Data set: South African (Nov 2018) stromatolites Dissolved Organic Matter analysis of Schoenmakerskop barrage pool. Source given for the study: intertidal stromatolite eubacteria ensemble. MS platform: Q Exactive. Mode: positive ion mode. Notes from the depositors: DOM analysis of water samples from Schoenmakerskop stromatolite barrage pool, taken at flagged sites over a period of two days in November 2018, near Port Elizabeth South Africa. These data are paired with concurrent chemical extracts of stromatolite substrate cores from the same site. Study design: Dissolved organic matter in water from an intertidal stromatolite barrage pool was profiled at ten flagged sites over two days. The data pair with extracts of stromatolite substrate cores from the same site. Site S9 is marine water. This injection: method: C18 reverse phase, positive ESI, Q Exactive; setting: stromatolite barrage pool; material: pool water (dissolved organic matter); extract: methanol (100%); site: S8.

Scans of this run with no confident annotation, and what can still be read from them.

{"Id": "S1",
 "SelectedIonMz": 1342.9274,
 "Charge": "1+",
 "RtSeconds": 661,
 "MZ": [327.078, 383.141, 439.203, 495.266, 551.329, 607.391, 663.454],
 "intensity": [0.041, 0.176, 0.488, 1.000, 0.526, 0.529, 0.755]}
Ion formula probably C84H130NO8P2+. Another ion of the same compound would help confirm this. Some main peaks are unassigned, so the spectrum may be mixed.

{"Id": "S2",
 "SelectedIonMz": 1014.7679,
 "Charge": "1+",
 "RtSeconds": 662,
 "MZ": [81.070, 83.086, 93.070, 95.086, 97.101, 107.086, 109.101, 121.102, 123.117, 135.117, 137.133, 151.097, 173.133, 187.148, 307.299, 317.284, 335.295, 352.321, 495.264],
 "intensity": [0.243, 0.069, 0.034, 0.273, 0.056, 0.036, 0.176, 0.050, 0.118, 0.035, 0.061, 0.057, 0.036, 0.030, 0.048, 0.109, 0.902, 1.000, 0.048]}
Small ions: 151.097 C6H15O4+, 137.133 C10H17+, 123.117 C9H15+, 109.101 C8H13+, 97.101 C7H13+, 95.086 C7H11+, 83.086 C6H11+, 81.070 C6H9+.

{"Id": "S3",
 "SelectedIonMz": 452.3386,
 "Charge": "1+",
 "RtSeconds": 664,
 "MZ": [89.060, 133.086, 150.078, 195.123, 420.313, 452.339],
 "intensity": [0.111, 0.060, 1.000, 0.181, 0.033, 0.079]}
Ion formula probably C27H42N5O+. Class: Prenol lipids.
Fragment ions: 150.078: C6H8N5+; 452.339: precursor

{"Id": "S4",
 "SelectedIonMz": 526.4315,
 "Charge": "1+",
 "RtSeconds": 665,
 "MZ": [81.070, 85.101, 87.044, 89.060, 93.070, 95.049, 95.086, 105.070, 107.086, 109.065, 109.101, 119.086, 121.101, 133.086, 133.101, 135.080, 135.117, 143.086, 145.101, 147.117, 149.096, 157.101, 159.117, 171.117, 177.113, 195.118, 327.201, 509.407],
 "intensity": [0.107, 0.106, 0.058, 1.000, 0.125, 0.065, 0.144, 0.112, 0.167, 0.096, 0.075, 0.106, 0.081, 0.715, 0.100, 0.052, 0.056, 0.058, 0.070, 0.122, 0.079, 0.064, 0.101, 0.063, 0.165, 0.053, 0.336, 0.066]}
Ion C27H60NO8+, likely [M+NH4]+ of C27H56O8; structure open. Class: Organooxygen compounds. This scan alone may not settle the call.
Fragment ions: 81.070: C6H9+; 85.101: C6H13+; 87.044: C4H7O2+; 93.070: C7H9+; 95.049: C6H7O+; 95.086: C7H11+; 105.070: C8H9+; 107.086: C8H11+; 109.065: C7H9O+; 109.101: C8H13+; 119.086: C9H11+; 135.080: C9H11O+; 135.117: C10H15+; 143.086: C11H11+; 145.101: C11H13+; 147.117: C11H15+; 149.096: C10H13O+; 157.101: C12H13+; 159.117: C12H15+; 171.117: C13H15+; 195.118: C15H15+; 327.201: C14H31O8+
Possible structures for C27H56O8 [M+NH4]+ (probability): CCCCCCCCCCCCCOCCOCCOCCOCCOCCOCCOCCO: 10%; CC(C)CCCCCCCCCCOCCOCCOCCOCCOCCOCCOCCO: 4%; something else: 86%

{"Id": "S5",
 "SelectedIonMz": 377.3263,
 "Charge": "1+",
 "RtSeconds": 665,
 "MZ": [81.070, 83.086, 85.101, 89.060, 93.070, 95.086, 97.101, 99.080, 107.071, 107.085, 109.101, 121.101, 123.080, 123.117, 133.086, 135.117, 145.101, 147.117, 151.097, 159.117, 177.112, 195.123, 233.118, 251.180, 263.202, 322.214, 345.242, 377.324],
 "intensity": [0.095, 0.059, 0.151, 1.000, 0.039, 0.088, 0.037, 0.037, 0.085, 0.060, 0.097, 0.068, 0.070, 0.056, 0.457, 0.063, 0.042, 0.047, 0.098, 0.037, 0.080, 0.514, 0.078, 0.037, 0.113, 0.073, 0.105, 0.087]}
Tentatively 2-[2-[2-(2-tridecoxyethoxy)ethoxy]ethoxy]ethanol, CCCCCCCCCCCCCOCCOCCOCCOCCO or a related isomer (C21H44O5, [M+H]+). Class: Organooxygen compounds.
Fragment ions: 81.070: C6H9+; 83.086: C6H11+; 85.101: C6H13+; 95.086: C7H11+; 107.071: C4H11O3+; 107.085: C8H11+; 109.101: C8H13+; 123.080: C8H11O+; 123.117: C9H15+; 135.117: C10H15+; 145.101: C11H13+; 147.117: C11H15+; 151.097: C6H15O4+; 195.123: C8H19O5+; 377.324: precursor
Possible structures for C21H44O5 [M+H]+ (probability): 2-[2-[2-(2-tridecoxyethoxy)ethoxy]ethoxy]ethanol, CCCCCCCCCCCCCOCCOCCOCCOCCO: 59%; something else: 41%

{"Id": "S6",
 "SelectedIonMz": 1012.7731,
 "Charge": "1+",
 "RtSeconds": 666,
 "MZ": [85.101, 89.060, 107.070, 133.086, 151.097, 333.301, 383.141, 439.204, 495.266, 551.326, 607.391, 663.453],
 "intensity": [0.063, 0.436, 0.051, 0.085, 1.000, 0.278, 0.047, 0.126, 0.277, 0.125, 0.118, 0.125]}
Small ions: 151.097 C6H15O4+, 107.070 C4H11O3+, 89.060 C4H9O2+, 85.101 C6H13+. Possible markers: 89.060 (polyethylene glycol unit).

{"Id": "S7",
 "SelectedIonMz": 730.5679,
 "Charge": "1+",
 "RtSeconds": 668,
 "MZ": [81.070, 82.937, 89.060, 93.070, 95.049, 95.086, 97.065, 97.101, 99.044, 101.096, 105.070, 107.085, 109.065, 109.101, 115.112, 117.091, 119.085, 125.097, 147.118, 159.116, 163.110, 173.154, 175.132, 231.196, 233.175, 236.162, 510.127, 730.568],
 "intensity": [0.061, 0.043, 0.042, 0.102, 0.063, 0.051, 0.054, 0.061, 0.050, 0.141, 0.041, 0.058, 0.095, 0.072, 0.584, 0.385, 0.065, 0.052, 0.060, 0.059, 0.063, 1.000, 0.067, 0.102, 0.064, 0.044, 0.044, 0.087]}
Ion C37H80NO12+, likely [M+NH4]+ of C37H76O12; structure open. Class: Organooxygen compounds.
Fragment ions: 81.070: C6H9+; 89.060: C4H9O2+; 93.070: C7H9+; 95.049: C6H7O+; 95.086: C7H11+; 97.065: C6H9O+; 97.101: C7H13+; 99.044: C5H7O2+; 101.096: C6H13O+; 105.070: C8H9+; 107.085: C8H11+; 109.065: C7H9O+; 109.101: C8H13+; 115.112: C7H15O+; 117.091: C6H13O2+; 119.085: C9H11+; 125.097: C8H13O+; 147.118: C11H15+; 159.116: C12H15+; 173.154: C10H21O2+; 175.132: C9H19O3+; 231.196: C13H27O3+; 233.175: C12H25O4+; 730.568: precursor
Possible structures for C37H76O12 [M+NH4]+ (probability): CCCCOCC(C)OCC(C)OCC(C)OCC(C)OCC(C)OCC(C)OCC(C)OCC(C)OCC(C)OCC(C)OCC(C)O: 38%; CCCCOC(C)COC(C)COC(C)COC(C)COC(C)COC(C)COC(C)COC(C)COC(C)COC(C)COC(C)CO: 13%; CCCCOCCCOCCCOCCCOCCCOCCCOCCCOCCCOCCCOCCCOCCCOCCCO: 3%; something else: 46%

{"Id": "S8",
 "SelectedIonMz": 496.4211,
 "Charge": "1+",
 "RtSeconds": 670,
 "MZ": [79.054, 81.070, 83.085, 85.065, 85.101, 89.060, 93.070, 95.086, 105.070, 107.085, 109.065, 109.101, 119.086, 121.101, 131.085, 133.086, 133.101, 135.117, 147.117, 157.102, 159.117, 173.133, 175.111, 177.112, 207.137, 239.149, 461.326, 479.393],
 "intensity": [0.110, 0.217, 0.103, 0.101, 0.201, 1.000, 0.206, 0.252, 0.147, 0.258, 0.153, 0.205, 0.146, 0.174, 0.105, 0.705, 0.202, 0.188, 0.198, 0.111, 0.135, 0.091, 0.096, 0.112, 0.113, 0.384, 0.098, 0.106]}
Ion formula probably C26H58NO7+.
Fragment ions: 79.054: C6H7+; 81.070: C6H9+; 83.085: C6H11+; 85.065: C5H9O+; 85.101: C6H13+; 93.070: C7H9+; 95.086: C7H11+; 105.070: C8H9+; 107.085: C8H11+; 109.065: C7H9O+; 109.101: C8H13+; 119.086: C9H11+; 131.085: C10H11+; 135.117: C10H15+; 147.117: C11H15+; 157.102: C12H13+; 159.117: C12H15+; 173.133: C13H17+; 175.111: C12H15O+; 207.137: C13H19O2+; 239.149: C10H23O6+; 479.393: C26H55O7+ loss of NH3
Possible structures for C26H54O7 [M+NH4]+ (probability): 3,6,9,12,15,18-Hexaoxadotriacontan-1-ol, CCCCCCCCCCCCCCOCCOCCOCCOCCOCCOCCO: 10%; something else: 90%

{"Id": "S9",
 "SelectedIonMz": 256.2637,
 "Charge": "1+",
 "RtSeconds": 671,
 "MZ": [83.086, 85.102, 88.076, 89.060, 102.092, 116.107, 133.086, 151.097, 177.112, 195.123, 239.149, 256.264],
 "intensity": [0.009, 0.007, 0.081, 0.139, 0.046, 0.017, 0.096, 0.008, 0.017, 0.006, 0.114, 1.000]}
The ion is C16H34NO+.

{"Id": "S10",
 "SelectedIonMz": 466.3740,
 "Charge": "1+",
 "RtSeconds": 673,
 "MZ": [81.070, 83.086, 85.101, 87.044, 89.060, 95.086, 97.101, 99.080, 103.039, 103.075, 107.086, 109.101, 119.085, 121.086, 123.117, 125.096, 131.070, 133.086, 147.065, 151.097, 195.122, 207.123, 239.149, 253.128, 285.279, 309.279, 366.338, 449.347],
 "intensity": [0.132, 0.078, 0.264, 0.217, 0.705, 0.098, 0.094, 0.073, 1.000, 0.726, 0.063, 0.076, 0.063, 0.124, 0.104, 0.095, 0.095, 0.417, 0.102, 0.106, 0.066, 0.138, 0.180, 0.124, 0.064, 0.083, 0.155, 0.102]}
Ion formula probably C24H52NO7+.
Fragment ions: 81.070: C6H9+; 83.086: C6H11+; 85.101: C6H13+; 87.044: C4H7O2+; 95.086: C7H11+; 97.101: C7H13+; 99.080: C6H11O+; 103.039: C4H7O3+; 103.075: C5H11O2+; 107.086: C8H11+; 109.101: C8H13+; 119.085: C9H11+; 123.117: C9H15+; 125.096: C8H13O+; 131.070: C6H11O3+; 147.065: C6H11O4+; 151.097: C6H15O4+; 195.122: C8H19O5+; 207.123: C9H19O5+; 239.149: C10H23O6+; 253.128: C10H21O7+; 285.279: C18H37O2+; 449.347: C24H49O7+ loss of NH3
Possible structures for C24H48O7 [M+NH4]+ (probability): CCCCCCCCCCCCCCOCCOCCOCCOCCOCC(=O)O: 31%; something else: 69%

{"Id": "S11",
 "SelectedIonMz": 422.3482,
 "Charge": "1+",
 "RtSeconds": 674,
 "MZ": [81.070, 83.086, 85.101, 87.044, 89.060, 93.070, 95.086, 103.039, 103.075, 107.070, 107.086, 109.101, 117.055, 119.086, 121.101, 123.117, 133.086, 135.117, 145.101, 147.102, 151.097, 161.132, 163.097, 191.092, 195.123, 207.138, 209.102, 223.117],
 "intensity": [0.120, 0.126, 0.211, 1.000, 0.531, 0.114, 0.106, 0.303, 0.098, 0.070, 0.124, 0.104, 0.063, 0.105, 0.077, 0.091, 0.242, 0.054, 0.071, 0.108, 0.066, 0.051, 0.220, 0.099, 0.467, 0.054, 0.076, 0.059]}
Ion C22H48NO6+, likely [M+NH4]+ of C22H44O6; structure open.
Fragment ions: 81.070: C6H9+; 83.086: C6H11+; 85.101: C6H13+; 87.044: C4H7O2+; 93.070: C7H9+; 95.086: C7H11+; 103.039: C4H7O3+; 103.075: C5H11O2+; 107.070: C4H11O3+; 107.086: C8H11+; 109.101: C8H13+; 117.055: C5H9O3+; 119.086: C9H11+; 123.117: C9H15+; 135.117: C10H15+; 145.101: C11H13+; 147.102: C7H15O3+; 151.097: C6H15O4+; 161.132: C12H17+; 163.097: C7H15O4+; 191.092: C8H15O5+; 195.123: C8H19O5+; 207.138: C13H19O2+; 209.102: C8H17O6+; 223.117: C9H19O6+

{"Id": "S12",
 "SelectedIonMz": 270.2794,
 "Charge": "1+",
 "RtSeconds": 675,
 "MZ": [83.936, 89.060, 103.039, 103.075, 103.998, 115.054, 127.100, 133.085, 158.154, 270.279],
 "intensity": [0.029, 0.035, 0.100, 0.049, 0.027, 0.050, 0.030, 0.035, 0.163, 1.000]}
Ion formula probably C17H36NO+.

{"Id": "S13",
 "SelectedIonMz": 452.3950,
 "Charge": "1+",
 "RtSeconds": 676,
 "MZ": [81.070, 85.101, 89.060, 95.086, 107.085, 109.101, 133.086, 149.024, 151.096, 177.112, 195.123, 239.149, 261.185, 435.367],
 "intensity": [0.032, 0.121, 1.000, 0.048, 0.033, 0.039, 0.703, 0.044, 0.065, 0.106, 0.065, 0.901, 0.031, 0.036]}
[M+NH4]+ of C24H50O6; probably CCCCCCCCCCCCCCOCCOCCOCCOCCOCCO or a near isomer. Class: Organooxygen compounds.
Fragment ions: 85.101: C6H13+; 95.086: C7H11+; 151.096: C6H15O4+; 195.123: C8H19O5+; 239.149: C10H23O6+
Possible structures for C24H50O6 [M+NH4]+ (probability): CCCCCCCCCCCCCCOCCOCCOCCOCCOCCO: 73%; something else: 27%

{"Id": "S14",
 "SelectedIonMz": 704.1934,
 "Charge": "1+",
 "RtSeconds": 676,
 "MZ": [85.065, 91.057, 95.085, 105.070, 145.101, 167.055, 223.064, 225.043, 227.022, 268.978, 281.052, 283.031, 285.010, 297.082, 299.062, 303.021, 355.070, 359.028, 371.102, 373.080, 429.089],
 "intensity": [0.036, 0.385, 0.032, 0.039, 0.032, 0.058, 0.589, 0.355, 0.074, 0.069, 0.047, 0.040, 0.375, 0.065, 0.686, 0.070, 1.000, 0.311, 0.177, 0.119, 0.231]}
Reads as siloxane background ion.

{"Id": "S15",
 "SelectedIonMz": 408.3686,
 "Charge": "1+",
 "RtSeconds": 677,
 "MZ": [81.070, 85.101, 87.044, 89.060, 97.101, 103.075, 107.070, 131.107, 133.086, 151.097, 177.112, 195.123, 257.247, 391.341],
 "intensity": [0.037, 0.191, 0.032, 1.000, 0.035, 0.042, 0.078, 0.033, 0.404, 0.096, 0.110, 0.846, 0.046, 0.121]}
Tentatively 2-[2-[2-(2-tetradecoxyethoxy)ethoxy]ethoxy]ethanol, CCCCCCCCCCCCCCOCCOCCOCCOCCO or a related isomer (C22H46O5, [M+NH4]+). Class: Organooxygen compounds.
Fragment ions: 85.101: C6H13+; 103.075: C5H11O2+; 107.070: C4H11O3+; 151.097: C6H15O4+; 195.123: C8H19O5+; 391.341: C22H47O5+ loss of NH3
Possible structures for C22H46O5 [M+NH4]+ (probability): 2-[2-[2-(2-tetradecoxyethoxy)ethoxy]ethoxy]ethanol, CCCCCCCCCCCCCCOCCOCCOCCOCCO: 67%; something else: 33%

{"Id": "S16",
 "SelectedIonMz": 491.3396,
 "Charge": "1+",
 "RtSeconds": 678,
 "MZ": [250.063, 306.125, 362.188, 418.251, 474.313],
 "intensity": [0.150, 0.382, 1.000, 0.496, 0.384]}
Ion formula probably C28H48N2O3P+. Another ion of the same compound would help confirm this.
Fragment ions: 250.063: C12H13NO3P+; 306.125: C16H21NO3P+; 362.188: C20H29NO3P+; 418.251: C24H37NO3P+ loss of C4H11N; 474.313: C28H45NO3P+ loss of NH3

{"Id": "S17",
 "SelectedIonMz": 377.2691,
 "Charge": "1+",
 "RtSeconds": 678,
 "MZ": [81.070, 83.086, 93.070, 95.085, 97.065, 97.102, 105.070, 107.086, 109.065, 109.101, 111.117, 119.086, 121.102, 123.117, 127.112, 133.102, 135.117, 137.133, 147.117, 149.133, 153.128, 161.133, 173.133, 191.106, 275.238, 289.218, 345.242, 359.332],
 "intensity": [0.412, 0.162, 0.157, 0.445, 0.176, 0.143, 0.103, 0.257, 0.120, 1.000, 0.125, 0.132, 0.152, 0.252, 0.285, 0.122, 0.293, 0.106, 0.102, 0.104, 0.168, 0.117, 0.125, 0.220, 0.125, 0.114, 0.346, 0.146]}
Ion C23H37O4+, likely [M+H]+ of C23H36O4; structure open.
Fragment ions: 81.070: C6H9+; 83.086: C6H11+; 93.070: C7H9+; 95.085: C7H11+; 97.065: C6H9O+; 97.102: C7H13+; 105.070: C8H9+; 107.086: C8H11+; 109.065: C7H9O+; 109.101: C8H13+; 111.117: C8H15+; 119.086: C9H11+; 123.117: C9H15+; 127.112: C8H15O+; 135.117: C10H15+; 137.133: C10H17+; 147.117: C11H15+; 149.133: C11H17+; 153.128: C10H17O+; 161.133: C12H17+; 173.133: C13H17+; 191.106: C12H15O2+; 345.242: C22H33O3+ loss of CH4O

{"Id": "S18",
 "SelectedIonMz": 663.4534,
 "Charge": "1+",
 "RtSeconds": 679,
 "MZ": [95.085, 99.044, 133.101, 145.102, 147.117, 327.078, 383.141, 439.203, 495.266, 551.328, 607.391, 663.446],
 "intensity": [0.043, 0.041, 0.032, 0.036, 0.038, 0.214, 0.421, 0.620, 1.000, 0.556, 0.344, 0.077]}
Mass differences fit C4H8 to 607.391. Candidate ion formulas, none certain: C42H64O4P+ 0.62. Top candidate: [M+H]+ of C42H63O4P. If C42H64O4P+: main product ions: 607.391 C38H56O4P+, 551.328 C34H48O4P+, 495.266 C30H40O4P+, 439.203 C26H32O4P+, 383.141 C22H24O4P+, 327.078 C18H16O4P+, 95.085 C7H11+. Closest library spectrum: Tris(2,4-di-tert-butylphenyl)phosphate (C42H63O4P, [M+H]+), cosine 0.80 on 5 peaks; too weak to name it.

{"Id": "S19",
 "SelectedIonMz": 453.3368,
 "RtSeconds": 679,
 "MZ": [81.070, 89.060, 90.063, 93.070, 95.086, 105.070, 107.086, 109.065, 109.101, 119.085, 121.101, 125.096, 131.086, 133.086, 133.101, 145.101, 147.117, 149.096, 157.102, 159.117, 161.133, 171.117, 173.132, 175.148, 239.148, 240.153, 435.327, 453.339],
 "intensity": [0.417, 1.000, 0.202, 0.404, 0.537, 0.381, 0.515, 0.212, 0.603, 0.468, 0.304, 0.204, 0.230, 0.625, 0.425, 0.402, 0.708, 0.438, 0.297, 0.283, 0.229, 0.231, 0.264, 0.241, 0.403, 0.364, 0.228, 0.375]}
Ion C30H45O3+, likely [M+H]+ of C30H44O3; structure open.
Fragment ions: 81.070: C6H9+; 93.070: C7H9+; 95.086: C7H11+; 105.070: C8H9+; 107.086: C8H11+; 109.065: C7H9O+; 109.101: C8H13+; 119.085: C9H11+; 125.096: C8H13O+; 131.086: C10H11+; 145.101: C11H13+; 147.117: C11H15+; 149.096: C10H13O+; 157.102: C12H13+; 159.117: C12H15+; 161.133: C12H17+; 171.117: C13H15+; 173.132: C13H17+; 175.148: C13H19+; 435.327: C30H43O2+ loss of H2O; 453.339: precursor
Possible structures for C30H44O3 [M+H]+ (probability): CC(C=CC=C(C)C=CC1=C(C)CC(O)CC1(C)C)=CC=CC=C(C)C1OCC(C)(C)CO1: 6%; CC(C=CC=C(C)C=CC1C(C)(C)CC(O)CC1(C)O)=CC=CC=C(C)C=CC=C(C)CO (in silico): 4%; something else: 90%
